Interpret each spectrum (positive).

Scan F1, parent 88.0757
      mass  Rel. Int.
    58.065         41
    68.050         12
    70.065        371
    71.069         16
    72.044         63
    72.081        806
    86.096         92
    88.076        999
The ion is C4H10NO+. Observed at 810 s.

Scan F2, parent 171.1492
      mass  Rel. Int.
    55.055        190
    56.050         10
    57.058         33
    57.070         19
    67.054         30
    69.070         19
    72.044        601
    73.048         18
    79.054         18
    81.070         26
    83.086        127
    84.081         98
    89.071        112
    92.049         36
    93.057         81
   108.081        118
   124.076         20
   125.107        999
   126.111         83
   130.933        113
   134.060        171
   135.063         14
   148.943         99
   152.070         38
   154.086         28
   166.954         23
Ion C9H19N2O+, likely [M+H]+ of C9H18N2O; structure open. Estimated probability 0.77. Observed at 811 s.
Annotated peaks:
  55.055 C4H7+
  72.044 C3H6NO+ loss of C6H13N
  83.086 C6H11+ loss of C3H8N2O
  84.081 C5H10N+ loss of C4H9NO
  89.071 C3H9N2O+ loss of C6H10
  108.081 C7H10N+ loss of C2H9NO
  125.107 C7H13N2+ loss of C2H6O

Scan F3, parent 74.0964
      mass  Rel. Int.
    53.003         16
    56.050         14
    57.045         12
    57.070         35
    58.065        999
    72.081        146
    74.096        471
Ion C4H12N+, likely [M+H]+ of C4H11N; structure open. Class: Organonitrogen compounds. Estimated probability 0.98. Observed at 815 s.
Annotated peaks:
  58.065 C3H8N+ loss of CH4
  74.096 C4H12N+ precursor
Structure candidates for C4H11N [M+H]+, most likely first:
  N,N-Dimethylethylamine, CCN(C)C (27%)
  Diethylamine, CCNCC (17%)
  not listed (56%)

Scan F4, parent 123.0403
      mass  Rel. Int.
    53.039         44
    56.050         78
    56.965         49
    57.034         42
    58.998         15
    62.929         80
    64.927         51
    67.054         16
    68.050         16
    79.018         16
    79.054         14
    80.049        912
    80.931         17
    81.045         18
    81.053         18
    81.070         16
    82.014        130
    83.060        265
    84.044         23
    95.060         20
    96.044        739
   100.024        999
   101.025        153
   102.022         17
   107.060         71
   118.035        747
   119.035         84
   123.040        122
Low-mass fragments fit 56.050 C3H6N+. No confident formula. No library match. Observed at 818 s.

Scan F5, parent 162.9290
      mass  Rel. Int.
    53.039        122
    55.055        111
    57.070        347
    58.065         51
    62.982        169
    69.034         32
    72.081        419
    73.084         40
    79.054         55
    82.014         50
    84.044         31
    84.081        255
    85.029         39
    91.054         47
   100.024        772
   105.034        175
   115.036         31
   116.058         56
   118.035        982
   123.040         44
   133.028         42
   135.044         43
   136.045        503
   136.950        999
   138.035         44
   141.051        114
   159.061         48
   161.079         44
No confident formula. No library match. Observed at 826 s.

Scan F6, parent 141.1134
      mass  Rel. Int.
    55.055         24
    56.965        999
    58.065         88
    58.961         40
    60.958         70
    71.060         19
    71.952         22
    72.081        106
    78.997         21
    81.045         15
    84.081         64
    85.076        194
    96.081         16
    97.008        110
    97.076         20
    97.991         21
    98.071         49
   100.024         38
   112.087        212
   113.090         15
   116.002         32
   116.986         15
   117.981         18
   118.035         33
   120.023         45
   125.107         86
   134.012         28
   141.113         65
The ion is C6H13N4+. Some main peaks are unassigned, so the spectrum may be mixed. Observed at 828 s.

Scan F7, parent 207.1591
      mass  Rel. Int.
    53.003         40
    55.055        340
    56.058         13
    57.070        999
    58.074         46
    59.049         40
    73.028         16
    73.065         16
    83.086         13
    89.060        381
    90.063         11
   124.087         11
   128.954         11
[M+H]+ of C10H22O4; best candidate, uncertain: Triethylene glycol monobutyl ether, CCCCOCCOCCOCCO. Class: Organooxygen compounds. Estimated probability 0.58. Observed at 831 s.
Annotated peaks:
  53.003 C3HO+
  55.055 C4H7+
  57.070 C4H9+
  59.049 C3H7O+
  89.060 C4H9O2+
Structure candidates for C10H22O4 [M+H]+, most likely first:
  Triethylene glycol monobutyl ether, CCCCOCCOCCOCCO (58%)
  not listed (42%)

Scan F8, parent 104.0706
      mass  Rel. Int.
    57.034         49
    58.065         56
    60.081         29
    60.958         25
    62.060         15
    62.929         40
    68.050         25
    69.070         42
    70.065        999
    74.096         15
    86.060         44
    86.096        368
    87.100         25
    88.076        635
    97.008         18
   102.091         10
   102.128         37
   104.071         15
The ion is C4H10NO2+. Observed at 831 s.

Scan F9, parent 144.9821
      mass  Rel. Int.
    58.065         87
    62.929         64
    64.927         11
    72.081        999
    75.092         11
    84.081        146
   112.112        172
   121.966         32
No confident formula. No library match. Observed at 837 s.

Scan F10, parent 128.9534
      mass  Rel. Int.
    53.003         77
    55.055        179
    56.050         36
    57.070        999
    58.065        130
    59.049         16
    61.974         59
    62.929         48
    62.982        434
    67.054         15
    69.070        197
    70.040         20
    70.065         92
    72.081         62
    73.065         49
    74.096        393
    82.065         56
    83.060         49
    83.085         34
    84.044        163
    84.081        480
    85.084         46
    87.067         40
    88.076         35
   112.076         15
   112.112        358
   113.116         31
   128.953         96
No confident formula. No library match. Observed at 846 s.

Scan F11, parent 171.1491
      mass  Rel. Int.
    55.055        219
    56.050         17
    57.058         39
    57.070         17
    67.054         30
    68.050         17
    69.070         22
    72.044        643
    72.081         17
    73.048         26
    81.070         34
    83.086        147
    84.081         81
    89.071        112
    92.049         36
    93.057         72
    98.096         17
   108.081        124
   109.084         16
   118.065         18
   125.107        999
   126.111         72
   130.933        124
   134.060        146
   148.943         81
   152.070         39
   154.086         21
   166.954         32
Ion C9H19N2O+, likely [M+H]+ of C9H18N2O; structure open. A better scan would help confirm this. Estimated probability 0.72. Observed at 857 s.
Annotated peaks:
  55.055 C4H7+
  72.044 C3H6NO+ loss of C6H13N
  83.086 C6H11+ loss of C3H8N2O
  84.081 C5H10N+ loss of C4H9NO
  89.071 C3H9N2O+ loss of C6H10
  108.081 C7H10N+ loss of C2H9NO
  125.107 C7H13N2+ loss of C2H6O

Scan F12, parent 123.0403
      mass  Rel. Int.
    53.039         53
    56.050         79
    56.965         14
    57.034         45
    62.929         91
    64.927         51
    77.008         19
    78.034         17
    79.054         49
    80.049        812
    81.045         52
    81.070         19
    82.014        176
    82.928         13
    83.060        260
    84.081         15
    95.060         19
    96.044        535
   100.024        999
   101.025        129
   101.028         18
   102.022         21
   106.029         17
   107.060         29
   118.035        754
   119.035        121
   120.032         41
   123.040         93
Low-mass fragments fit 56.050 C3H6N+, 53.039 C4H5+. No confident formula. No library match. Observed at 862 s.

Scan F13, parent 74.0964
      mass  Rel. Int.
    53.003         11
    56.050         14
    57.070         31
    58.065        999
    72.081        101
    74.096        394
Ion C4H12N+, likely [M+H]+ of C4H11N; structure open. Class: Organonitrogen compounds. Estimated probability 0.98. Observed at 868 s.
Annotated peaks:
  58.065 C3H8N+ loss of CH4
  74.096 C4H12N+ precursor
Structure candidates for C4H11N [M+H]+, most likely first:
  N,N-Dimethylethylamine, CCN(C)C (27%)
  Diethylamine, CCNCC (17%)
  not listed (56%)

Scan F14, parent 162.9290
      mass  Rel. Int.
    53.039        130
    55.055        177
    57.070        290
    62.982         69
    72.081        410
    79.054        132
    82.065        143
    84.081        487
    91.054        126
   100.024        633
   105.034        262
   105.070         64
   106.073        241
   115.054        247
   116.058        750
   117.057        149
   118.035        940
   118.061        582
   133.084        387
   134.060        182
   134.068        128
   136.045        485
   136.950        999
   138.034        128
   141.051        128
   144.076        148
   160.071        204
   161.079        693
No confident formula. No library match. Observed at 873 s.

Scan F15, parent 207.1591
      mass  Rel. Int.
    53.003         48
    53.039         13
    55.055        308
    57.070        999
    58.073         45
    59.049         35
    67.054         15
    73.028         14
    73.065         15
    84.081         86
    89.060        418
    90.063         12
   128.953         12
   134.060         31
[M+H]+ of C10H22O4; best candidate, uncertain: Triethylene glycol monobutyl ether, CCCCOCCOCCOCCO. Class: Organooxygen compounds. Estimated probability 0.58. Observed at 875 s.
Annotated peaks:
  53.003 C3HO+
  55.055 C4H7+
  57.070 C4H9+
  89.060 C4H9O2+
Structure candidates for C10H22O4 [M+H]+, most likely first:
  Triethylene glycol monobutyl ether, CCCCOCCOCCOCCO (58%)
  not listed (42%)

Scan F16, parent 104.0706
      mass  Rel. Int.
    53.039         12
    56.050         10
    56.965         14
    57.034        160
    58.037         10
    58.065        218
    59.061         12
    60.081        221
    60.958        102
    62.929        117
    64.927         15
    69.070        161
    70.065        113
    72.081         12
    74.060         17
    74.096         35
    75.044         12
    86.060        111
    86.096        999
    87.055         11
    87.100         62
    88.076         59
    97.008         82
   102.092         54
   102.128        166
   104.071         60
Ion C4H10NO2+, likely [M+H]+ of C4H9NO2; structure open. Some main peaks are unassigned, so the spectrum may be mixed. Observed at 875 s.

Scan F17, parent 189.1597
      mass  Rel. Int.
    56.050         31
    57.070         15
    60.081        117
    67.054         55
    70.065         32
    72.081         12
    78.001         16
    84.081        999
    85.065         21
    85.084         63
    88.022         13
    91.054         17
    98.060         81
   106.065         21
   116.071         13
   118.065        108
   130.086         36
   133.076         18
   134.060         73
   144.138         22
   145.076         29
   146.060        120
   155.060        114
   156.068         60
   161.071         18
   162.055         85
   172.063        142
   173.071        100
Tentative composition C9H21N2O2+. The call may need more than this one scan. Estimated probability 0.84. Observed at 876 s.
Annotated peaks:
  60.081 C3H10N+
  67.054 C5H7+
  84.081 C5H10N+
  98.060 C5H8NO+ loss of C4H13NO

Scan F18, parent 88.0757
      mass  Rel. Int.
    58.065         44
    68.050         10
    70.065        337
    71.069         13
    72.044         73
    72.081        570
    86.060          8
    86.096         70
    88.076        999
The ion is C4H10NO+. Possibly formed in the source. Observed at 877 s.

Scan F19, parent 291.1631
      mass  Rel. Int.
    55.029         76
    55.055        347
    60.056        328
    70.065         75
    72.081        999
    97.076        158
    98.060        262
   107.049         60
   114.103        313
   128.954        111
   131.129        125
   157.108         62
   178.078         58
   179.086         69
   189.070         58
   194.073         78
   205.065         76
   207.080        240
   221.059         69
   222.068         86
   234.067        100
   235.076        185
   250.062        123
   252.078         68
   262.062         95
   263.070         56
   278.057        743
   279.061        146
Low-mass fragments fit 131.129 C5H15N4+, 114.103 C5H12N3+, 97.076 C5H9N2+, 72.081 C4H10N+, 70.065 C4H8N+, 55.055 C4H7+, 55.029 C2H3N2+. No confident formula. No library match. Observed at 882 s.

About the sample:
Sample origin: Escherichia coli
Mass spectrometer: Exactive (Thermo Scientific)
Title: MetaboLights MTBLS464 - GNPS Untargeted Metabolomics To Ascertain Antibiotic Modes of Action
Tags: Escherichia coli
